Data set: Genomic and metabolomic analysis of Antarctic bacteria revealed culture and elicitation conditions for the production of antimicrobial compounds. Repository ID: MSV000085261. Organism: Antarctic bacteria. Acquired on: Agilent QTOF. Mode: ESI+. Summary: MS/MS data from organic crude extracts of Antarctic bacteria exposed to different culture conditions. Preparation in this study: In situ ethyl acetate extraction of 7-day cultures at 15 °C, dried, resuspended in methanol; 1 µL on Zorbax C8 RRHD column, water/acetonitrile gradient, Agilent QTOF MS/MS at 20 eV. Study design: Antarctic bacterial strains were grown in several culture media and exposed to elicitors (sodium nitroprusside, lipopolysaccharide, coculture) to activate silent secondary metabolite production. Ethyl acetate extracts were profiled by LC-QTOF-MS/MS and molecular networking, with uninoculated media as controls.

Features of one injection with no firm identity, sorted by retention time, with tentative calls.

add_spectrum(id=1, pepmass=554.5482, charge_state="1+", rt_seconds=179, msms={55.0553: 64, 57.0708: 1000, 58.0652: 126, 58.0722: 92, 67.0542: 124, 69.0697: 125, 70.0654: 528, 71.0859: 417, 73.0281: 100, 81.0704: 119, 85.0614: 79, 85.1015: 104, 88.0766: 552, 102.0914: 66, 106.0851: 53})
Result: Ion formula probably C35H72NO3+.
Annotated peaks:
  55.0553: C4H7+
  57.0708: C4H9+
  67.0542: C5H7+
  69.0697: C5H9+
  71.0859: C5H11+
  73.0281: C3H5O2+
  81.0704: C6H9+
  85.1015: C6H13+

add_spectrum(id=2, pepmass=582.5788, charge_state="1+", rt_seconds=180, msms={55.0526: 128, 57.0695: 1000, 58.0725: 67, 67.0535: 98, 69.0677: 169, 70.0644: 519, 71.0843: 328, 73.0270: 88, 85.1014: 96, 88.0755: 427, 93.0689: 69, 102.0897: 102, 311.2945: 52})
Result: Formula candidates: C37H76NO3+, score 0.80. If right, neutral C37H75NO3, [M+H]+. If C37H76NO3+: fragments: 311.2945 C20H39O2+, 102.0897 C5H12NO+, 93.0689 C7H9+, 88.0755 C4H10NO+, 85.1014 C6H13+, 73.0270 C3H5O2+, 71.0843 C5H11+, 70.0644 C4H8N+, 67.0535 C5H7+, 57.0695 C4H9+, 55.0526 C4H7+.

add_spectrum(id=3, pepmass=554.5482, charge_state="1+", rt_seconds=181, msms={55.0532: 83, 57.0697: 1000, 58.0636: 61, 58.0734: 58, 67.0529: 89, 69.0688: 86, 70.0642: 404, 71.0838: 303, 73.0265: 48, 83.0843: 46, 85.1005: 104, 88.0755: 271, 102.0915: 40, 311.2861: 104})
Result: Ion formula probably C35H72NO3+.
Annotated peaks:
  55.0532: C4H7+
  57.0697: C4H9+
  67.0529: C5H7+
  69.0688: C5H9+
  71.0838: C5H11+
  73.0265: C3H5O2+
  83.0843: C6H11+
  85.1005: C6H13+

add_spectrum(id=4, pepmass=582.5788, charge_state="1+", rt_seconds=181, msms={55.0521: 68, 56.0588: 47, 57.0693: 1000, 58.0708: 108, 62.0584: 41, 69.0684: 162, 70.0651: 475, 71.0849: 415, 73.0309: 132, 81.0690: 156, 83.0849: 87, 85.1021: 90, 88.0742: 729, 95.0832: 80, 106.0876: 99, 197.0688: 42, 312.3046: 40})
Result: Formula candidates: C37H76NO3+, score 0.78. If right, neutral C37H75NO3, [M+H]+. If C37H76NO3+: main product ions: 88.0742 C4H10NO+, 85.1021 C6H13+, 83.0849 C6H11+, 81.0690 C6H9+, 71.0849 C5H11+, 70.0651 C4H8N+, 69.0684 C5H9+, 62.0584 C2H8NO+, 57.0693 C4H9+.

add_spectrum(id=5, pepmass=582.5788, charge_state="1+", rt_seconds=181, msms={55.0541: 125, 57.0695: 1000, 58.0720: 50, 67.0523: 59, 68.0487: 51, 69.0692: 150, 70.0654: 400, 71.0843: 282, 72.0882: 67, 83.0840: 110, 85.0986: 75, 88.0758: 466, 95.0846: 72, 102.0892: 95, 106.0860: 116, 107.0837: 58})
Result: Formula candidates: C37H76NO3+, score 0.81. If right, neutral C37H75NO3, [M+H]+. If C37H76NO3+: fragment formulas: 107.0837 C8H11+, 106.0860 C4H12NO2+, 95.0846 C7H11+, 88.0758 C4H10NO+, 83.0840 C6H11+, 71.0843 C5H11+, 70.0654 C4H8N+, 69.0692 C5H9+, 68.0487 C4H6N+, 57.0695 C4H9+, 55.0541 C4H7+.

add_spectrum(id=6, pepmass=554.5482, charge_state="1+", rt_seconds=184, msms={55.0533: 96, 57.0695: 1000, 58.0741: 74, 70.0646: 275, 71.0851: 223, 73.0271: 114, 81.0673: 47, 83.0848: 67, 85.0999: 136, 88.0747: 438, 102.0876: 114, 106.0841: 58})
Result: Ion formula probably C35H72NO3+.
Annotated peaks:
  55.0533: C4H7+
  57.0695: C4H9+
  71.0851: C5H11+
  73.0271: C3H5O2+
  83.0848: C6H11+
  85.0999: C6H13+

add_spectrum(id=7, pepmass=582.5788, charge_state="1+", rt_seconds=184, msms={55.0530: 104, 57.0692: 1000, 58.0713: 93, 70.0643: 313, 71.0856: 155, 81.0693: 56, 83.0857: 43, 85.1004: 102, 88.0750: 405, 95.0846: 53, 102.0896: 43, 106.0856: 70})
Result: Formula candidates: C37H76NO3+, score 0.79. If right, neutral C37H75NO3, [M+H]+. If C37H76NO3+: fragment formulas: 106.0856 C4H12NO2+, 102.0896 C5H12NO+, 95.0846 C7H11+, 88.0750 C4H10NO+, 85.1004 C6H13+, 83.0857 C6H11+, 81.0693 C6H9+, 71.0856 C5H11+, 70.0643 C4H8N+, 57.0692 C4H9+, 55.0530 C4H7+.

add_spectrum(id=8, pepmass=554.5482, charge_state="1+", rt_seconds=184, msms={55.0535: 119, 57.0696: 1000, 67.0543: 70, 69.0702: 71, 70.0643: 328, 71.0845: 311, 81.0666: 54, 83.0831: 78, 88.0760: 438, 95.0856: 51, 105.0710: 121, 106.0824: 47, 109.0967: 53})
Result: Ion formula probably C35H72NO3+.
Annotated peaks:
  55.0535: C4H7+
  57.0696: C4H9+
  67.0543: C5H7+
  69.0702: C5H9+
  71.0845: C5H11+
  95.0856: C7H11+
  105.0710: C8H9+

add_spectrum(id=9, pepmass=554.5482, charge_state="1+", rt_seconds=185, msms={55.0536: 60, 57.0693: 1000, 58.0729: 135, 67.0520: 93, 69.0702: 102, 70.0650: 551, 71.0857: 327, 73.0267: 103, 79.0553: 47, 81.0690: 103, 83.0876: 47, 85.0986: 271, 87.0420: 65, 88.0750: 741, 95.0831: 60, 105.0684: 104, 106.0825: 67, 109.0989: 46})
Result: Ion formula probably C35H72NO3+.
Annotated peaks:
  55.0536: C4H7+
  57.0693: C4H9+
  69.0702: C5H9+
  71.0857: C5H11+
  73.0267: C3H5O2+
  79.0553: C6H7+
  81.0690: C6H9+
  105.0684: C8H9+

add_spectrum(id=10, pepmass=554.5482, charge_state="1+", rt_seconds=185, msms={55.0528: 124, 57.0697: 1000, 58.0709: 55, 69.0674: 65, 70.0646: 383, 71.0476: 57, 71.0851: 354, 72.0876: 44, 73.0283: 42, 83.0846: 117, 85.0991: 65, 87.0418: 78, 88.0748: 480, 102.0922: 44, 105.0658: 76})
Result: Ion formula probably C35H72NO3+.
Annotated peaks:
  55.0528: C4H7+
  57.0697: C4H9+
  71.0476: C4H7O+
  71.0851: C5H11+
  73.0283: C3H5O2+
  83.0846: C6H11+

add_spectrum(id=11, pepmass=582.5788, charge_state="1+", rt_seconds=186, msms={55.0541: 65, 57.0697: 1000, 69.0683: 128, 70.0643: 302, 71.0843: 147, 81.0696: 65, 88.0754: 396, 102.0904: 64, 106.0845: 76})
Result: Formula candidates: C37H76NO3+, score 0.82. If right, neutral C37H75NO3, [M+H]+. If C37H76NO3+: fragments: 106.0845 C4H12NO2+, 102.0904 C5H12NO+, 88.0754 C4H10NO+, 81.0696 C6H9+, 71.0843 C5H11+, 70.0643 C4H8N+, 69.0683 C5H9+, 57.0697 C4H9+, 55.0541 C4H7+.

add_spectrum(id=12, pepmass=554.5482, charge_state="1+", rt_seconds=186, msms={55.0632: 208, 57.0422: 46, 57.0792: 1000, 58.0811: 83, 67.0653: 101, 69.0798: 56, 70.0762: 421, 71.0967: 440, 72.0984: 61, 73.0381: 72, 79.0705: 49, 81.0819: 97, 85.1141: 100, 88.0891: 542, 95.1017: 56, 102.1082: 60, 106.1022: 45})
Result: Ion formula probably C35H72NO3+. A better scan would help confirm this. Some main peaks are unassigned, so the spectrum may be mixed.

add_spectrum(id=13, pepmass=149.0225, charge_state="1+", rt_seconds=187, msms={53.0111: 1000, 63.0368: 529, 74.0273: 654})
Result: Ion formula probably C8H5O3+. A better scan would help confirm this. Some main peaks are unassigned, so the spectrum may be mixed.

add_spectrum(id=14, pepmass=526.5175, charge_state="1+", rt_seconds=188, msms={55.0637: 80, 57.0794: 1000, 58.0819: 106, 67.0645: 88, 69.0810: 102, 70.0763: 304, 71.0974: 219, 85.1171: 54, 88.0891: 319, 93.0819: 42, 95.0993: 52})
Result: Composition C33H68NO3+; not identified further. A better scan would help confirm this. Some main peaks are unassigned, so the spectrum may be mixed.

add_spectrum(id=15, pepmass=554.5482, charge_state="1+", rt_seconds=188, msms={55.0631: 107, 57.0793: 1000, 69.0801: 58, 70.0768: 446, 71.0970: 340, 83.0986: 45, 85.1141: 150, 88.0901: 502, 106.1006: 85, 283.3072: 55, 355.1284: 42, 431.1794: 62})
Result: Ion formula probably C35H72NO3+. A better scan would help confirm this. Some main peaks are unassigned, so the spectrum may be mixed.
